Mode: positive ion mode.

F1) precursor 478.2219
93.069=3
109.065=3
137.059=7 "C8H9O2+"
157.101=3
159.117=3
171.116=4 "C13H15+"
183.117=3
185.094=5
199.112=37 "C14H15O+"
201.127=17 "C14H17O+"
203.106=2
209.095=3
210.103=6
216.101=5 "C13H14NO2+"
217.122=3
227.106=62 "C15H15O2+"
234.112=55 "C13H16NO3+"
245.117=100 "C15H17O3+"
338.138=6 "C20H20NO4+"
442.200=10 "C28H28NO4+ loss of 2 H2O"
460.210=32 "C28H30NO5+ loss of H2O"
478.221=36 "C28H32NO6+ (precursor)"
ID: C28H32NO6+; most likely C28H31NO6 as [M+H]+. No structure assigned. Estimated probability 0.80. tR 350 s.

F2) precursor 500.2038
91.053=3
93.069=11 "C7H9+"
95.047=4
105.069=2
119.083=3
133.100=3
144.088=6
148.035=13
149.043=8
156.093=3
185.095=5 "C13H13O+"
186.223=2
199.112=3
245.088=2
255.084=3
256.095=100
267.095=3
306.141=4
ID: Ion formula probably C28H31NNaO6+. This ion alone may not settle the call. Estimated probability 0.71. tR 348 s.

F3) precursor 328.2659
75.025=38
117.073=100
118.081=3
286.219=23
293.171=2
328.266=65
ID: Losses from the precursor: C3H6 to 286.219. Tentative formulas, best first: C19H38NOS+ 0.29. tR 352 s.

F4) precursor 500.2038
256.094=100
456.215=54 "C27H31NNaO4+ loss of CO2"
500.204=57 "C28H31NNaO6+ (precursor)"
ID: Ion formula probably C28H31NNaO6+. This ion alone may not settle the call. Estimated probability 0.71. tR 348 s.

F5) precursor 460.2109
107.048=21 "C7H7O+"
128.061=11 "C10H8+•"
128.074=7
129.068=19
133.064=7 "C9H9O+"
135.069=11
153.069=11 "C12H9+"
156.092=16
168.091=13
170.813=6
171.116=92 "C13H15+"
181.099=21 "C14H13+"
184.093=18
186.223=10
199.112=100 "C14H15O+"
199.820=2
210.103=26 "C15H14O+•"
227.105=68 "C15H15O2+"
234.108=14
250.101=11
292.134=10
311.151=8
354.158=26 "C25H22O2+•"
ID: Ion formula probably C28H30NO5+. This ion alone may not settle the call. Estimated probability 0.69. tR 349 s.

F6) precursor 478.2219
93.069=3
137.060=4 "C8H9O2+"
159.117=4 "C12H15+"
173.133=2
185.097=4
199.112=34 "C14H15O+"
201.127=13 "C14H17O+"
210.103=4
216.102=5 "C13H14NO2+"
217.122=3
227.107=65 "C15H15O2+"
234.112=45 "C13H16NO3+"
245.117=100 "C15H17O3+"
338.139=4
442.201=6 "C28H28NO4+ loss of 2 H2O"
460.212=23 "C28H30NO5+ loss of H2O"
478.223=34 "C28H32NO6+ (precursor)"
ID: C28H32NO6+; most likely C28H31NO6 as [M+H]+. No structure assigned. Estimated probability 0.80. tR 348 s.

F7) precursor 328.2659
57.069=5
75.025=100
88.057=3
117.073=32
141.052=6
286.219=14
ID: Losses from the precursor: C3H6 to 286.219. Tentative formulas, best first: C19H38NOS+ 0.24. tR 352 s.

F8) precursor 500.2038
256.094=100
456.213=58 "C27H31NNaO4+ loss of CO2"
500.203=31 "C28H31NNaO6+ (precursor)"
ID: Ion formula probably C28H31NNaO6+. This ion alone may not settle the call. Estimated probability 0.66. tR 352 s.

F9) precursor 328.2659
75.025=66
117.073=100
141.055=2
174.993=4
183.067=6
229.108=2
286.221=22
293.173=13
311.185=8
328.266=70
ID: Tentative formulas, best first: C19H38NOS+ 0.32. tR 349 s.

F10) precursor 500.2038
43.016=3
91.053=7
105.069=5 "C8H9+"
107.084=9
145.101=10 "C11H13+"
149.041=9
156.093=4
174.033=3
199.112=9 "C14H15O+"
223.091=15
256.093=100 "C13H15NNaO3+"
256.903=2
257.102=9 "C12H17O6+"
306.144=7 "C18H21NNaO2+"
ID: Ion formula probably C28H31NNaO6+. This ion alone may not settle the call. Estimated probability 0.66. tR 352 s.

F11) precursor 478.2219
43.018=22 "C2H3O+"
77.038=21 "C6H5+"
79.053=15 "C6H7+"
91.053=34 "C7H7+"
93.070=20 "C7H9+"
95.049=22 "C6H7O+"
107.049=48 "C7H7O+"
109.064=12 "C7H9O+"
121.064=17 "C8H9O+"
128.070=44 "C6H10NO2+"
131.085=12 "C10H11+"
141.070=12 "C11H9+"
143.085=38 "C11H11+"
145.064=14 "C10H9O+"
155.085=17 "C12H11+"
156.093=56 "C12H12+•"
157.101=26 "C12H13+"
159.080=15 "C11H11O+"
166.077=38 "C13H10+•"
171.079=23 "C12H11O+"
171.116=59 "C13H15+"
184.088=40 "C13H12O+•"
185.096=46 "C13H13O+"
199.111=100 "C14H15O+"
209.096=15 "C15H13O+"
212.083=15 "C14H12O2+•"
227.106=18 "C15H15O2+"
234.110=13 "C13H16NO3+"
ID: Ion formula probably C28H32NO6+. A better scan would help confirm this. Estimated probability 0.68. tR 352 s.

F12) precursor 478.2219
43.018=6 "C2H3O+"
93.069=14 "C7H9+"
107.049=4
109.064=8 "C7H9O+"
119.049=4
121.064=3
128.070=5 "C6H10NO2+"
137.060=12 "C8H9O2+"
143.085=3
145.064=4
157.101=7 "C12H13+"
159.079=9 "C11H11O+"
159.117=7 "C12H15+"
171.116=17 "C13H15+"
173.097=4
173.132=5 "C13H17+"
181.103=3
185.096=9 "C13H13O+"
199.112=100 "C14H15O+"
201.127=14 "C14H17O+"
209.095=6 "C15H13O+"
210.104=6
216.100=3
217.122=8 "C14H17O2+"
227.106=95 "C15H15O2+"
234.112=44 "C13H16NO3+"
245.116=35 "C15H17O3+"
442.200=4
ID: C28H32NO6+; most likely C28H31NO6 as [M+H]+. No structure assigned. Estimated probability 0.78. tR 350 s.

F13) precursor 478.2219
91.053=6 "C7H7+"
93.070=11 "C7H9+"
107.048=12 "C7H7O+"
109.064=9 "C7H9O+"
125.060=5 "C7H9O2+"
137.061=17
145.065=4 "C10H9O+"
147.081=7
156.093=5
157.101=14 "C12H13+"
159.079=5
159.118=8
171.117=10 "C13H15+"
172.085=5
173.133=7
183.117=6 "C14H15+"
185.095=17 "C13H13O+"
186.102=5
199.112=100 "C14H15O+"
201.127=17 "C14H17O+"
203.106=5 "C13H15O2+"
209.096=5 "C15H13O+"
210.105=5
217.122=14 "C14H17O2+"
227.106=77 "C15H15O2+"
234.112=45 "C13H16NO3+"
245.117=40 "C15H17O3+"
442.202=5 "C28H28NO4+ loss of 2 H2O"
ID: C28H32NO6+; most likely C28H31NO6 as [M+H]+. No structure assigned. Estimated probability 0.77. tR 353 s.

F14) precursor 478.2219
91.054=5 "C7H7+"
93.070=14 "C7H9+"
107.048=4 "C7H7O+"
109.064=4 "C7H9O+"
121.064=4 "C8H9O+"
128.070=4
137.060=14 "C8H9O2+"
145.065=4 "C10H9O+"
147.079=5 "C10H11O+"
157.101=11 "C12H13+"
159.080=6 "C11H11O+"
159.117=7 "C12H15+"
171.116=20 "C13H15+"
173.096=5 "C12H13O+"
173.133=4
183.114=4
185.096=16 "C13H13O+"
186.103=4
199.112=100 "C14H15O+"
201.127=13 "C14H17O+"
209.095=7 "C15H13O+"
210.105=5
212.083=3
217.121=9 "C14H17O2+"
227.106=81 "C15H15O2+"
234.112=52 "C13H16NO3+"
245.117=37 "C15H17O3+"
460.210=6 "C28H30NO5+ loss of H2O"
ID: C28H32NO6+; most likely C28H31NO6 as [M+H]+. No structure assigned. Estimated probability 0.78. tR 352 s.

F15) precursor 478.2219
43.018=5 "C2H3O+"
93.069=14 "C7H9+"
107.049=5 "C7H7O+"
109.064=4 "C7H9O+"
119.049=3
121.064=4 "C8H9O+"
128.070=3
137.060=9 "C8H9O2+"
143.085=3
157.101=4 "C12H13+"
159.080=5 "C11H11O+"
159.117=5 "C12H15+"
171.116=17 "C13H15+"
173.096=3
173.133=5 "C13H17+"
181.101=3
183.117=5 "C14H15+"
185.096=6 "C13H13O+"
199.112=100 "C14H15O+"
201.127=12 "C14H17O+"
209.096=9 "C15H13O+"
210.104=5
212.083=4
216.101=3
217.122=6 "C14H17O2+"
227.107=92 "C15H15O2+"
234.112=36 "C13H16NO3+"
245.117=31 "C15H17O3+"
ID: Ion formula probably C28H32NO6+. Estimated probability 0.72. tR 348 s.

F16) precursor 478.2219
43.018=12 "C2H3O+"
69.033=12 "C4H5O+"
79.054=12 "C6H7+"
81.070=14 "C6H9+"
91.055=25 "C7H7+"
93.070=15 "C7H9+"
107.048=47 "C7H7O+"
121.064=16 "C8H9O+"
128.070=29 "C6H10NO2+"
141.069=18 "C11H9+"
142.078=14 "C11H10+•"
143.086=34 "C11H11+"
145.064=11 "C10H9O+"
155.084=11 "C12H11+"
156.092=47 "C12H12+•"
157.101=38 "C12H13+"
158.072=11 "C11H10O+•"
165.068=11 "C13H9+"
166.078=32 "C13H10+•"
168.093=12 "C13H12+•"
171.079=23 "C12H11O+"
171.116=74 "C13H15+"
181.102=13
184.089=25 "C13H12O+•"
185.095=44 "C13H13O+"
186.104=11 "C13H14O+•"
199.112=100 "C14H15O+"
227.106=23 "C15H15O2+"
ID: Ion formula probably C28H32NO6+. A better scan would help confirm this. Estimated probability 0.71. tR 353 s.

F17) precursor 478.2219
69.068=2
93.069=4 "C7H9+"
121.064=6 "C8H9O+"
137.060=8 "C8H9O2+"
159.118=6
171.116=5 "C13H15+"
183.117=2
185.096=11 "C13H13O+"
199.112=39 "C14H15O+"
200.114=4
201.127=14 "C14H17O+"
203.106=4
210.103=9
216.103=6
217.122=8 "C14H17O2+"
227.106=64 "C15H15O2+"
228.109=3
234.112=64 "C13H16NO3+"
235.115=3
245.117=100 "C15H17O3+"
336.154=3
338.140=3
416.222=4 "C27H30NO3+ loss of CH2O3"
418.202=3
434.230=2
442.201=5 "C28H28NO4+ loss of 2 H2O"
460.212=24 "C28H30NO5+ loss of H2O"
478.223=44 "C28H32NO6+ (precursor)"
ID: C28H32NO6+; most likely C28H31NO6 as [M+H]+. No structure assigned. Estimated probability 0.80. tR 353 s.

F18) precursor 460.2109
150.085=8
168.095=10
183.111=8
185.098=21
186.096=6
199.112=21 "C14H15O+"
210.105=82
227.106=90 "C15H15O2+"
227.286=4
234.113=100 "C13H16NO3+"
292.126=11
326.010=3
432.222=11
442.197=41 "C28H28NO4+ loss of H2O"
443.329=5
460.213=42 "C28H30NO5+ (precursor)"
ID: Ion formula probably C28H30NO5+. This ion alone may not settle the call. Estimated probability 0.70. tR 349 s.

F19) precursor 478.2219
43.018=18 "C2H3O+"
77.038=16 "C6H5+"
79.053=21 "C6H7+"
91.053=24 "C7H7+"
93.069=50 "C7H9+"
107.048=64 "C7H7O+"
119.049=14 "C8H7O+"
119.084=13 "C9H11+"
121.064=17 "C8H9O+"
128.070=28 "C6H10NO2+"
129.071=15
131.086=22 "C10H11+"
142.077=18 "C11H10+•"
143.085=37 "C11H11+"
155.085=15 "C12H11+"
156.093=51 "C12H12+•"
157.101=27 "C12H13+"
159.080=19 "C11H11O+"
166.077=20 "C13H10+•"
171.080=21 "C12H11O+"
171.116=64 "C13H15+"
181.100=21 "C14H13+"
184.088=57 "C13H12O+•"
185.096=19 "C13H13O+"
199.111=100 "C14H15O+"
209.096=17 "C15H13O+"
212.083=27 "C14H12O2+•"
227.106=27 "C15H15O2+"
ID: Ion formula probably C28H32NO6+. A better scan would help confirm this. Estimated probability 0.69. tR 350 s.

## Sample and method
Organism: Penicillium atrosanguineum
Instrument: 6545 Q-TOF LC/MS
Preparation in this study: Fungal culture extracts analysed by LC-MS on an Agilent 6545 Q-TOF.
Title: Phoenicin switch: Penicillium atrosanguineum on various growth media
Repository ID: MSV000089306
